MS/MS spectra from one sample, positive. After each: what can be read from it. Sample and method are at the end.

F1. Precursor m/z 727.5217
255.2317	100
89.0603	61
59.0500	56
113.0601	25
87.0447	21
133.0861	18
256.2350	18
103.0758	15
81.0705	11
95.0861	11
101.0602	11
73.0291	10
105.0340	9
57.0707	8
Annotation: By mass alone: 89.0603 C4H9O2+, 87.0447 C4H7O2+, 81.0705 C6H9+, 73.0291 C3H5O2+, 59.0500 C3H7O+. Possible markers: 89.0603 (polyethylene glycol unit). tR 32.8 min.

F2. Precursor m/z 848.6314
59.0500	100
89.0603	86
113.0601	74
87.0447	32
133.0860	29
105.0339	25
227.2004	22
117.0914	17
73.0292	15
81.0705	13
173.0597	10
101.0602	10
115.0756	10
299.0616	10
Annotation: By mass alone: 89.0603 C4H9O2+, 87.0447 C4H7O2+, 81.0705 C6H9+, 73.0292 C3H5O2+, 59.0500 C3H7O+. Possible markers: 89.0603 (polyethylene glycol unit). tR 32.6 min.

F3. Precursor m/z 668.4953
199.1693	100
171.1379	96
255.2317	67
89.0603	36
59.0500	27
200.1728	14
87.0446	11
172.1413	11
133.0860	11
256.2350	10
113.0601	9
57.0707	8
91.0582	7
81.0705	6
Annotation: C34H70NO11+; most likely C34H66O11 as [M+NH4]+. No structure assigned. tR 32.6 min.
Possible structures for C34H66O11 [M+NH4]+ (probability): 52% CCCCCCCCCC(=O)OCCOCCOCCOCCOCCOCCOCCOCCOC(=O)CCCCCCC; 18% CCCCCCCCCC(=O)OCCOCCOCCOCCOCCOCCOCCOCCOC(=O)C(CC)CCCC; 30% not listed

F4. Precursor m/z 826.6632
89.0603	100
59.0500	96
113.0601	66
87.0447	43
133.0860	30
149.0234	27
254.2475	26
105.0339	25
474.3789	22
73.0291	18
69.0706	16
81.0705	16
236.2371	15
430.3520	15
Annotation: By mass alone: 89.0603 C4H9O2+, 87.0447 C4H7O2+, 73.0291 C3H5O2+, 69.0706 C5H9+, 59.0500 C3H7O+. Possible markers: 89.0603 (polyethylene glycol unit). tR 32.5 min.

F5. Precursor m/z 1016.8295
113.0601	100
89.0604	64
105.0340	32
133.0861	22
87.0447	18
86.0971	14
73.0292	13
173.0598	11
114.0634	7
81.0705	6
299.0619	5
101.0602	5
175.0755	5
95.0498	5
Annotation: By mass alone: 89.0604 C4H9O2+, 87.0447 C4H7O2+, 86.0971 C5H12N+, 81.0705 C6H9+, 73.0292 C3H5O2+. Possible markers: 89.0604 (polyethylene glycol unit). tR 32.6 min.

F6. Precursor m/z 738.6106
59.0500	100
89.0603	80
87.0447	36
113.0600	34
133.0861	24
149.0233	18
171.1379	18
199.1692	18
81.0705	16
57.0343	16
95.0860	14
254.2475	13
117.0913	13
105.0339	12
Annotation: By mass alone: 89.0603 C4H9O2+, 87.0447 C4H7O2+, 81.0705 C6H9+, 59.0500 C3H7O+, 57.0343 C3H5O+. Possible markers: 89.0603 (polyethylene glycol unit). Ranked ion formulas (unconfirmed): C40H84NO10+ (score 0.29, explains 100%). tR 32.7 min.

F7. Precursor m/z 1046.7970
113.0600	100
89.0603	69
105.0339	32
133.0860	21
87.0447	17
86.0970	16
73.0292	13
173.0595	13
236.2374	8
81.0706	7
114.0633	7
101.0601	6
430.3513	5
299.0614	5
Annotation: By mass alone: 89.0603 C4H9O2+, 87.0447 C4H7O2+, 86.0970 C5H12N+, 81.0706 C6H9+, 73.0292 C3H5O2+. Possible markers: 89.0603 (polyethylene glycol unit), 86.0970 (leucine or isoleucine immonium). tR 32.7 min.

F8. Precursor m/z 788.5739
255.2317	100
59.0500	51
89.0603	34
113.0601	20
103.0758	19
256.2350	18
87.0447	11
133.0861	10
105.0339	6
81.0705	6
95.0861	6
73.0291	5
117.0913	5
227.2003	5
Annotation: C39H82NO14+; most likely C39H78O14 as [M+NH4]+. No structure assigned. tR 32.6 min.
Possible structures for C39H78O14 [M+NH4]+ (probability): 19% CCCCCCCCCCCCCC(=O)OCCOCCOCCOCCOCCOCCOCCOCCOCCOCCOCCOCCOC (in silico); 81% not listed

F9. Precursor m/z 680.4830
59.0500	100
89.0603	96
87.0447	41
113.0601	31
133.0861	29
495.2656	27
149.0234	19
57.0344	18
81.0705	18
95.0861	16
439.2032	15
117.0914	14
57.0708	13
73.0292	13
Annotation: By mass alone: 89.0603 C4H9O2+, 87.0447 C4H7O2+, 81.0705 C6H9+, 59.0500 C3H7O+, 57.0344 C3H5O+. Possible markers: 89.0603 (polyethylene glycol unit). Ranked ion formulas (unconfirmed): C35H71NO9P+ (score 0.18, explains 100%). tR 32.8 min.

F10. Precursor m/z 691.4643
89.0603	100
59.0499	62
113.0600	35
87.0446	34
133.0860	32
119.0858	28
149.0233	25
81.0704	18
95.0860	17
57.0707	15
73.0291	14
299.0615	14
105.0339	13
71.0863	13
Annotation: By mass alone: 89.0603 C4H9O2+, 87.0446 C4H7O2+, 73.0291 C3H5O2+, 59.0499 C3H7O+, 57.0707 C4H9+. Possible markers: 89.0603 (polyethylene glycol unit). Ranked ion formulas (unconfirmed): C36H67O12+ (score 0.12, explains 100%). tR 32.7 min.

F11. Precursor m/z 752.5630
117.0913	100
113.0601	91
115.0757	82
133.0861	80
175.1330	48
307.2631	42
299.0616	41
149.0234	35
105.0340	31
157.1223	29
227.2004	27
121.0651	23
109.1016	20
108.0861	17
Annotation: No confident match or formula. tR 32.7 min.

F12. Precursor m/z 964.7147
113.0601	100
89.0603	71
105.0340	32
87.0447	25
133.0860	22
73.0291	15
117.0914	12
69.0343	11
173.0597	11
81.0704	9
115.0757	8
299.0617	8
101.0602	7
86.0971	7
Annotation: By mass alone: 89.0603 C4H9O2+, 87.0447 C4H7O2+, 86.0971 C5H12N+, 73.0291 C3H5O2+. Possible markers: 89.0603 (polyethylene glycol unit). tR 32.6 min.

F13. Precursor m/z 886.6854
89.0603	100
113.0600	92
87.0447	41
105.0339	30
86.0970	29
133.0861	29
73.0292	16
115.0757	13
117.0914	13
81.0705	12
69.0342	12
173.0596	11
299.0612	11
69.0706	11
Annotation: By mass alone: 89.0603 C4H9O2+, 87.0447 C4H7O2+, 86.0970 C5H12N+, 73.0292 C3H5O2+, 69.0706 C5H9+. Possible markers: 89.0603 (polyethylene glycol unit), 86.0970 (leucine or isoleucine immonium). tR 32.7 min.

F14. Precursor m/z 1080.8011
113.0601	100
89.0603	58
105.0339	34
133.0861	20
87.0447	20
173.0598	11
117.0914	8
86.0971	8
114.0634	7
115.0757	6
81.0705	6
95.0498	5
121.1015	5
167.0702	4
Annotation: By mass alone: 89.0603 C4H9O2+, 87.0447 C4H7O2+, 86.0971 C5H12N+, 81.0705 C6H9+. Possible markers: 89.0603 (polyethylene glycol unit). tR 32.6 min.

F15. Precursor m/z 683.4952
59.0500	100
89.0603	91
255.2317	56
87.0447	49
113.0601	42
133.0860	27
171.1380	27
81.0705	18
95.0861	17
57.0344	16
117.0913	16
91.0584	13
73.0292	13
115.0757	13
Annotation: By mass alone: 89.0603 C4H9O2+, 87.0447 C4H7O2+, 81.0705 C6H9+, 59.0500 C3H7O+, 57.0344 C3H5O+. Possible markers: 89.0603 (polyethylene glycol unit). tR 32.6 min.

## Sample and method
Source: Theonella swinhoei
Mass spectrometer: Q Exactive
Sample metadata: strain: yellow chemotype
Data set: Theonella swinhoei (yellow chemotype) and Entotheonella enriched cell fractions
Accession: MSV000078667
